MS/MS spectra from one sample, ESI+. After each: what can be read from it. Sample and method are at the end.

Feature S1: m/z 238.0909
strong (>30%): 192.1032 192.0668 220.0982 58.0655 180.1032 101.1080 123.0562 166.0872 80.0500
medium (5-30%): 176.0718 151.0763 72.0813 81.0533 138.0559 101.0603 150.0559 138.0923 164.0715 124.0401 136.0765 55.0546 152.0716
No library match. No confident formula. Low-mass fragments fit 166.0872 C9H12NO2+, 152.0716 C8H10NO2+, 151.0763 C9H11O2+, 138.0923 C8H12NO+, 138.0559 C7H8NO2+, 136.0765 C8H10NO+, 124.0401 C6H6NO2+, 101.0603 C5H9O2+, 80.0500 C5H6N+, 72.0813 C4H10N+, 58.0655 C3H8N+, 55.0546 C4H7+. Collision energy 30.

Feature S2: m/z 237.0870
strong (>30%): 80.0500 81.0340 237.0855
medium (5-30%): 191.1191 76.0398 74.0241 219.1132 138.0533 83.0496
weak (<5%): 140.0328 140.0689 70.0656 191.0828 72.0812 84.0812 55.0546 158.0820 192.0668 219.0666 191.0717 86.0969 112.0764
Best ion formula, uncertain: C11H13N2O4+. This scan alone may not settle the call. Collision energy 30.
Annotated peaks: 83.0496 = C5H7O+; 81.0340 = C5H5O+; 80.0500 = C5H6N+; 76.0398 = C2H6NO2+; 74.0241 = C2H4NO2+; 70.0656 = C4H8N+

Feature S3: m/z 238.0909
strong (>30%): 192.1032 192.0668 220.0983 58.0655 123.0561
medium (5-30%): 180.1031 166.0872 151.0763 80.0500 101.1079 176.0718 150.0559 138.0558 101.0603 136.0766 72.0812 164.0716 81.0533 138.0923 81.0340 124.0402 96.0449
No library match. No confident formula. Low-mass fragments fit 166.0872 C9H12NO2+, 151.0763 C9H11O2+, 138.0923 C8H12NO+, 138.0558 C7H8NO2+, 136.0766 C8H10NO+, 124.0402 C6H6NO2+, 101.0603 C5H9O2+, 96.0449 C5H6NO+, 81.0340 C5H5O+, 80.0500 C5H6N+, 72.0812 C4H10N+, 58.0655 C3H8N+. Commonly read as 136.0766 (tyrosine immonium), though other structures fit. Collision energy 30.

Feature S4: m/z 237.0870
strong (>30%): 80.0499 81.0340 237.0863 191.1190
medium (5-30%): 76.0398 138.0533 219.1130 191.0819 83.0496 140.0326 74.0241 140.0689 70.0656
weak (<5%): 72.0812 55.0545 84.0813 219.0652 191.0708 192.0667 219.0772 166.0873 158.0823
Best ion formula, uncertain: C11H13N2O4+. This scan alone may not settle the call. Collision energy 30.
Annotated peaks: 237.0863 = C11H13N2O4+ precursor; 191.0819 = C10H11N2O2+ (loss of CH2O2); 84.0813 = C5H10N+; 83.0496 = C5H7O+; 81.0340 = C5H5O+; 80.0499 = C5H6N+; 76.0398 = C2H6NO2+; 74.0241 = C2H4NO2+; 70.0656 = C4H8N+; 55.0545 = C4H7+

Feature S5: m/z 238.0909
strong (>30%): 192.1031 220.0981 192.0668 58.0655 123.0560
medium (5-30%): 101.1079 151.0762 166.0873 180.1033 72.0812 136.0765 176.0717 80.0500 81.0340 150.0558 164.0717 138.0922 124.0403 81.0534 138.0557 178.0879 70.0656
Best ion formula, uncertain: C11H13N2O4+. What was isolated is the M+1 isotope of that ion. Collision energy 30.

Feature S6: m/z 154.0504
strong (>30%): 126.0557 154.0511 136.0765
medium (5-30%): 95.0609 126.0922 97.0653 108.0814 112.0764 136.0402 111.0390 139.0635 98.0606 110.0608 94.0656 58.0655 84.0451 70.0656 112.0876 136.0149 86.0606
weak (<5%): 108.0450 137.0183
C7H8NO3+; most likely C7H7NO3 as [M+H]+. No structure assigned. Collision energy 40.

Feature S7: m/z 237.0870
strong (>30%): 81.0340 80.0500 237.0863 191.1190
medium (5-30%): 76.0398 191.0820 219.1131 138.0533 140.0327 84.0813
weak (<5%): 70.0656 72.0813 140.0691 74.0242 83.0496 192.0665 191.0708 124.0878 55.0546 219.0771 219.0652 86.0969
Best ion formula, uncertain: C11H13N2O4+. This scan alone may not settle the call. Collision energy 30.
Annotated peaks: 237.0863 = C11H13N2O4+ precursor; 191.0820 = C10H11N2O2+ (loss of CH2O2); 84.0813 = C5H10N+; 81.0340 = C5H5O+; 80.0500 = C5H6N+; 76.0398 = C2H6NO2+; 70.0656 = C4H8N+

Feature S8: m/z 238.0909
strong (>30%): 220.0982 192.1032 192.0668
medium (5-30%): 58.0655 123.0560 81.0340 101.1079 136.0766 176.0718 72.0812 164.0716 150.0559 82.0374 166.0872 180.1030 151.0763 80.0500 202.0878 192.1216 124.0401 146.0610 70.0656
Best ion formula, uncertain: C11H13N2O4+. What was isolated is the M+1 isotope of that ion. Collision energy 30.

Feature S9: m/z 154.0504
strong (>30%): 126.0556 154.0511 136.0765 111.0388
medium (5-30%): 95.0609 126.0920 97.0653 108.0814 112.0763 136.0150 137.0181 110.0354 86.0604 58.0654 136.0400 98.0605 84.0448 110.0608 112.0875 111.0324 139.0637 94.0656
C7H8NO3+; most likely C7H7NO3 as [M+H]+. No structure assigned. Collision energy 40.

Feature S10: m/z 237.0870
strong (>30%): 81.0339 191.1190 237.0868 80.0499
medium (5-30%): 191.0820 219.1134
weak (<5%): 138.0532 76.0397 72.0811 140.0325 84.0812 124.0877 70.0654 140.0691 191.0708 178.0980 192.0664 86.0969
Best ion formula, uncertain: C11H13N2O4+. This scan alone may not settle the call. Collision energy 30.
Annotated peaks: 237.0868 = C11H13N2O4+ precursor; 191.0820 = C10H11N2O2+ (loss of CH2O2); 81.0339 = C5H5O+; 80.0499 = C5H6N+

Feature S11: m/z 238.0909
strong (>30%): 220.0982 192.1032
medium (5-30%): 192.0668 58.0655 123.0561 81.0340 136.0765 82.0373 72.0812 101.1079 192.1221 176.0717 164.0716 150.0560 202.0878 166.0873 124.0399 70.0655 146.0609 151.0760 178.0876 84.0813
Best ion formula, uncertain: C11H13N2O4+. What was isolated is the M+1 isotope of that ion. Collision energy 30.

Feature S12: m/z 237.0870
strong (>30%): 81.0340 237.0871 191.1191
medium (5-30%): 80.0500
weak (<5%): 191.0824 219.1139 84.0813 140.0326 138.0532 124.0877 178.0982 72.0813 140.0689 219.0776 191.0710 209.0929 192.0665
Best ion formula, uncertain: C11H13N2O4+. This scan alone may not settle the call. Collision energy 30.
Annotated peaks: 237.0871 = C11H13N2O4+ precursor; 191.0824 = C10H11N2O2+ (loss of CH2O2); 81.0340 = C5H5O+; 80.0500 = C5H6N+

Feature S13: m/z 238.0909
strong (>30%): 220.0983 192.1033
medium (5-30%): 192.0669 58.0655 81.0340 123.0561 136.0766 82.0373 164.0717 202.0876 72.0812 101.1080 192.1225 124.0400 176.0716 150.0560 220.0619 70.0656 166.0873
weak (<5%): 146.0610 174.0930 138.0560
Best ion formula, uncertain: C11H13N2O4+. What was isolated is the M+1 isotope of that ion. Collision energy 30.

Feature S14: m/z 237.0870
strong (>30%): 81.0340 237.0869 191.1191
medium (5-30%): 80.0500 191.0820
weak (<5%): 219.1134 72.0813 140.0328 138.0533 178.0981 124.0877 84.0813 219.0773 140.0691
Best ion formula, uncertain: C11H13N2O4+. This scan alone may not settle the call. Collision energy 30.
Annotated peaks: 237.0869 = C11H13N2O4+ precursor; 191.0820 = C10H11N2O2+ (loss of CH2O2); 81.0340 = C5H5O+; 80.0500 = C5H6N+

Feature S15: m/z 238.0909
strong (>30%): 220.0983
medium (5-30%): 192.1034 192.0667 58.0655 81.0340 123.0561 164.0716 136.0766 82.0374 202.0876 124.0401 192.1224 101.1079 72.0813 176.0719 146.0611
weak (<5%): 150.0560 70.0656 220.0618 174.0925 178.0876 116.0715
Best ion formula, uncertain: C11H13N2O4+. What was isolated is the M+1 isotope of that ion. Collision energy 30.

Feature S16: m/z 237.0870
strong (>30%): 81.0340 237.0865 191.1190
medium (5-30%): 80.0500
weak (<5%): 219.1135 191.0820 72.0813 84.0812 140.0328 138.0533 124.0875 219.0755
Best ion formula, uncertain: C11H13N2O4+. This scan alone may not settle the call. Collision energy 30.
Annotated peaks: 237.0865 = C11H13N2O4+ precursor; 191.0820 = C10H11N2O2+ (loss of CH2O2); 81.0340 = C5H5O+; 80.0500 = C5H6N+

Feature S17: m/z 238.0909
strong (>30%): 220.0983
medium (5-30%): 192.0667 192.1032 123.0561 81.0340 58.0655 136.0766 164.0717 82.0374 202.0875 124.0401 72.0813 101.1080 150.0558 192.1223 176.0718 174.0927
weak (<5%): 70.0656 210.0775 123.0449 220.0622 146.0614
Best ion formula, uncertain: C11H13N2O4+. What was isolated is the M+1 isotope of that ion. Collision energy 30.

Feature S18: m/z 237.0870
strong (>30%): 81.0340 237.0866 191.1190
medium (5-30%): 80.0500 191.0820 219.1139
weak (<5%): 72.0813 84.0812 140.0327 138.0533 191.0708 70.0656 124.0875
Best ion formula, uncertain: C11H13N2O4+. This scan alone may not settle the call. Collision energy 30.
Annotated peaks: 237.0866 = C11H13N2O4+ precursor; 191.0820 = C10H11N2O2+ (loss of CH2O2); 84.0812 = C5H10N+; 81.0340 = C5H5O+; 80.0500 = C5H6N+

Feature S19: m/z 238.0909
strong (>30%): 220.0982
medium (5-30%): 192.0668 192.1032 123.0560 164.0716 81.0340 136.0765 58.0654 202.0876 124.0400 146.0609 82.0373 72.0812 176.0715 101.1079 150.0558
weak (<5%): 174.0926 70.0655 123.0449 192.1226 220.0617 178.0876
Best ion formula, uncertain: C11H13N2O4+. What was isolated is the M+1 isotope of that ion. Collision energy 30.

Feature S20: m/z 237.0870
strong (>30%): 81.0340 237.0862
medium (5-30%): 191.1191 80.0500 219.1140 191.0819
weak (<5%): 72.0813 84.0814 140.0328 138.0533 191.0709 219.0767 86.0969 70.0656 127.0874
Best ion formula, uncertain: C11H13N2O4+. This scan alone may not settle the call. Collision energy 30.
Annotated peaks: 237.0862 = C11H13N2O4+ precursor; 191.0819 = C10H11N2O2+ (loss of CH2O2); 84.0814 = C5H10N+; 81.0340 = C5H5O+; 80.0500 = C5H6N+

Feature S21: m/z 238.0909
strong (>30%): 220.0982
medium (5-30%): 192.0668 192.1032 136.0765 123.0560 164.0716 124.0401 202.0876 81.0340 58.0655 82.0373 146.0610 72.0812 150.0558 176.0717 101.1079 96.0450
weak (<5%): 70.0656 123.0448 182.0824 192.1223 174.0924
Best ion formula, uncertain: C11H13N2O4+. What was isolated is the M+1 isotope of that ion. Collision energy 30.

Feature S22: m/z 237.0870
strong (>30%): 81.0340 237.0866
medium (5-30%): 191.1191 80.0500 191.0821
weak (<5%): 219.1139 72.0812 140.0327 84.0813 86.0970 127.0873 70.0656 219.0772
Best ion formula, uncertain: C11H13N2O4+. This scan alone may not settle the call. Collision energy 30.
Annotated peaks: 237.0866 = C11H13N2O4+ precursor; 191.0821 = C10H11N2O2+ (loss of CH2O2); 81.0340 = C5H5O+; 80.0500 = C5H6N+

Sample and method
Mass spectrometer: Thermo Orbitrap Exploris 480
Preparation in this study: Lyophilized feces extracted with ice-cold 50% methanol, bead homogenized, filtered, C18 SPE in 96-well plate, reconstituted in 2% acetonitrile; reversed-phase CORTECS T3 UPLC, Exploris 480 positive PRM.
Sample: clinical group: healthy control; extract: 50% methanol, C18 solid phase extraction; material: feces; chromatography: Reversed phase; CORTECS UPLC T3 (50 x 2.1mm, 1.6um); condition: Control
Title: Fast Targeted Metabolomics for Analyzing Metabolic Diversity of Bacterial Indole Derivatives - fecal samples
